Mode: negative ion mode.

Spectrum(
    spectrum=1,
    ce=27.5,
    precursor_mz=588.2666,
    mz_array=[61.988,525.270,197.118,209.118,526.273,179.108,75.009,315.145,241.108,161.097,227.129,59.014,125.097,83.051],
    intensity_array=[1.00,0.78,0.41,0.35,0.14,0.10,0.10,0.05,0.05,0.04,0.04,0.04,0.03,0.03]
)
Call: Candidate ion formulas, none certain: C27H42NO13- (89% of fragment height). Assuming C27H42NO13-: fragment formulas: 315.145 C15H23O7-, 241.108 C12H17O5-, 209.118 C12H17O3-, 197.118 C11H17O3-, 179.108 C11H15O2-, 75.009 C2H3O3-.

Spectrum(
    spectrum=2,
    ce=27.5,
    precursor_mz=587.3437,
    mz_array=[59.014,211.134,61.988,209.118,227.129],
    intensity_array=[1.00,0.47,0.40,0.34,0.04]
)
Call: Candidate ion formulas, none certain: C31H47N4O7- (81% of fragment height). Assuming C31H47N4O7-: peaks explained: 227.129 C12H19O4-, 211.134 C12H19O3-, 209.118 C12H17O3-, 59.014 C2H3O2-.

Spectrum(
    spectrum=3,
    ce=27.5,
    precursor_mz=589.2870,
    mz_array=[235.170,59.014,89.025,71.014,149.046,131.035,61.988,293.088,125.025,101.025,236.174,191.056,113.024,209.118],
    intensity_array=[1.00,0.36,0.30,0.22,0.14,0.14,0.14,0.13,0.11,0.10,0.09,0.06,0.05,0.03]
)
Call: Ion formula probably C28H45O13-.
Assigned peaks: 59.014 = C2H3O2-; 71.014 = C3H3O2-; 89.025 = C3H5O3-; 101.025 = C4H5O3-; 113.024 = C5H5O3-; 125.025 = C6H5O3-; 131.035 = C5H7O4-; 149.046 = C5H9O5-; 191.056 = C7H11O6-; 235.170 = C15H23O2-; 293.088 = C11H17O9-

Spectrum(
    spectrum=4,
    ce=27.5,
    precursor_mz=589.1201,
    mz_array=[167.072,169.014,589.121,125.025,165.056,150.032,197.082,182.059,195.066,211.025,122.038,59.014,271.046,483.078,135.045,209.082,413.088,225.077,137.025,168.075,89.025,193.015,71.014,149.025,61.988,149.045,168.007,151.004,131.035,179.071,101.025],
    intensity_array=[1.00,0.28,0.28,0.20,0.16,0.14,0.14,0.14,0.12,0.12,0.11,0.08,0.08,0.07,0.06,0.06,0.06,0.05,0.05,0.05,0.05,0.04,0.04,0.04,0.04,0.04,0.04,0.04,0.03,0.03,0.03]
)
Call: Ion formula probably C27H25O15-.
Assigned peaks: 59.014 = C2H3O2-; 71.014 = C3H3O2-; 89.025 = C3H5O3-; 122.038 = C7H6O2-•; 125.025 = C6H5O3-; 135.045 = C8H7O2-; 137.025 = C7H5O3-; 149.025 = C8H5O3-; 150.032 = C8H6O3-•; 165.056 = C9H9O3-; 167.072 = C9H11O3-; 169.014 = C7H5O5-; 182.059 = C9H10O4-•; 193.015 = C9H5O5-; 195.066 = C10H11O4-; 197.082 = C10H13O4-; 209.082 = C11H13O4-; 211.025 = C9H7O6-; 225.077 = C11H13O5-; 271.046 = C11H11O8-; 413.088 = C21H17O9-; 483.078 = C20H19O14-; 589.121 = C27H25O15- (precursor)

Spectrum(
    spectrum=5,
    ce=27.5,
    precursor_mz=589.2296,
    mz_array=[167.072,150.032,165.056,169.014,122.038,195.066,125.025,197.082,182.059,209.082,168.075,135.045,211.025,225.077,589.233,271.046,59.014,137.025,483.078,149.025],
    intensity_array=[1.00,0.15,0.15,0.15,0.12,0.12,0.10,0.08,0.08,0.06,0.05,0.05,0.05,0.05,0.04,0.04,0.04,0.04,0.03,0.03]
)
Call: Candidate ion formulas, none certain: C30H37O12- (93% of fragment height). Low-mass fragments fit 125.025 C6H5O3-.

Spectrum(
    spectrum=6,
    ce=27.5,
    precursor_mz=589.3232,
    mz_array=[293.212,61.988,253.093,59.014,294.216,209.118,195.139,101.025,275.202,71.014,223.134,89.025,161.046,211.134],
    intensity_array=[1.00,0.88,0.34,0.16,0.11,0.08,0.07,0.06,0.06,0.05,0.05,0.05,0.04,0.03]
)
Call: Candidate ion formulas, none certain: C30H45N4O8- (95% of fragment height). Assuming C30H45N4O8-: main product ions: 293.212 C18H29O3-, 275.202 C18H27O2-, 253.093 C9H17O8-, 223.134 C13H19O3-, 209.118 C12H17O3-, 195.139 C12H19O2-, 101.025 C4H5O3-, 89.025 C3H5O3-, 71.014 C3H3O2-, 59.014 C2H3O2-.

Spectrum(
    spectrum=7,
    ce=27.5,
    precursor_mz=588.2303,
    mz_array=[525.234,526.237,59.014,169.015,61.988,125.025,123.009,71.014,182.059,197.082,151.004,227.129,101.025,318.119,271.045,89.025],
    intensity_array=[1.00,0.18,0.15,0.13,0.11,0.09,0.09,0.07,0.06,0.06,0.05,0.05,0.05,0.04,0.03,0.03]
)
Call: Low-mass fragments fit 125.025 C6H5O3-, 71.014 C3H3O2-, 59.014 C2H3O2-.

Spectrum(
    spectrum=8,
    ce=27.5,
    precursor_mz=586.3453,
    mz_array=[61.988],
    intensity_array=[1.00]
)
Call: Candidate ion formulas, none certain: C26H52NO13- (94% of fragment height).

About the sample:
Source given for the study: Quercus aliena var. acutiserrata
MS platform: Q Exactive
Project: Reference metabolome of Quercus aliena var. acutiserrata, several tissues, redundant spectra removed
